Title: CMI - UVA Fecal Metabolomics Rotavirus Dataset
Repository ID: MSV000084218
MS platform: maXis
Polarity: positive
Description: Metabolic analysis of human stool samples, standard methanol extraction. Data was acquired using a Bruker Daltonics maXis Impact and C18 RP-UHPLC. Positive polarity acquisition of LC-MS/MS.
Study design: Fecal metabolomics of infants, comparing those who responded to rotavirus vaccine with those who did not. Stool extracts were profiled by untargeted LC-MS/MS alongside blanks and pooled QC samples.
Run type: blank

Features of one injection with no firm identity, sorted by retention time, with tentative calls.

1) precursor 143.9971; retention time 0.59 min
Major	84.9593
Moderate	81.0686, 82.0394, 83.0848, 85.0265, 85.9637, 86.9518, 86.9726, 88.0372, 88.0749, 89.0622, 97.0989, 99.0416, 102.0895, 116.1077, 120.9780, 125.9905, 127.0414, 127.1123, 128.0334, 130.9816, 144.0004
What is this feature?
Reads as inorganic or metal-containing ion. This scan alone may not settle the call.

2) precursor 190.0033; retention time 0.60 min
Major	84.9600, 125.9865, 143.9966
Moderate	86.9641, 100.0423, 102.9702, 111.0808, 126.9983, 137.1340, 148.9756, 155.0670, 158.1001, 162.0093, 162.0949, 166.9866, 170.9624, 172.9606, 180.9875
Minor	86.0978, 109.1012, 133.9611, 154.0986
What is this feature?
Reads as inorganic or metal-containing ion. This scan alone may not settle the call.

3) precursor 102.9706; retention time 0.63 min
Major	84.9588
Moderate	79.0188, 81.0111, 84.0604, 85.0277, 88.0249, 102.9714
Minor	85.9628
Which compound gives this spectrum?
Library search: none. No confident formula. Losses from the precursor: H2O to 84.9588.

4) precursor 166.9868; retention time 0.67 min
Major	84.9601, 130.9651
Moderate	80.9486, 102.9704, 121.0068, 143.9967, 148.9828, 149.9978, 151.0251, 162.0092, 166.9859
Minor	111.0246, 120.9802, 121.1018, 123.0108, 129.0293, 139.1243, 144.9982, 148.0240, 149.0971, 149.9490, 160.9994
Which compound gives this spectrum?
Reads as inorganic or metal-containing ion.

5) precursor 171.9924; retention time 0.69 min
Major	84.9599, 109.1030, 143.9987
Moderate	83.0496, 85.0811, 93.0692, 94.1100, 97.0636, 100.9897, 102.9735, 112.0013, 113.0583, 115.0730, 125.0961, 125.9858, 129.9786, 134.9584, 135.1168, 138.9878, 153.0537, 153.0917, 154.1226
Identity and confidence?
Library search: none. No confident formula. Losses from the precursor: CH2O2 to 125.9858.

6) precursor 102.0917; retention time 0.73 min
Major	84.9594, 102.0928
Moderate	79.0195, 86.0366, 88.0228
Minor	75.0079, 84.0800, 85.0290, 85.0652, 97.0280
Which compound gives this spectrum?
Ion formula probably C5H12NO+. Possibly formed in the source. Much of the strong signal is not assigned to this ion.

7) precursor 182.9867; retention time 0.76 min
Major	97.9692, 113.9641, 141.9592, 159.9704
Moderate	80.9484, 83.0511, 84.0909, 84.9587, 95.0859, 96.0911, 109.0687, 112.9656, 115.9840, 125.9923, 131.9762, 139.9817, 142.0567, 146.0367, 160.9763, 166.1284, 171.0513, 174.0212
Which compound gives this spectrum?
Reads as inorganic or metal-containing ion.

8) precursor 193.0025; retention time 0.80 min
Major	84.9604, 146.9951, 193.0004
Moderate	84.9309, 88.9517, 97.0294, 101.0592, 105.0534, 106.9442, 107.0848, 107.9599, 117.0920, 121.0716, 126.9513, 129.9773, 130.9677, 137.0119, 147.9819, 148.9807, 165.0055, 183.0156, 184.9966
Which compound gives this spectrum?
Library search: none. No confident formula. Losses from the precursor: CH3NO to 147.9819.
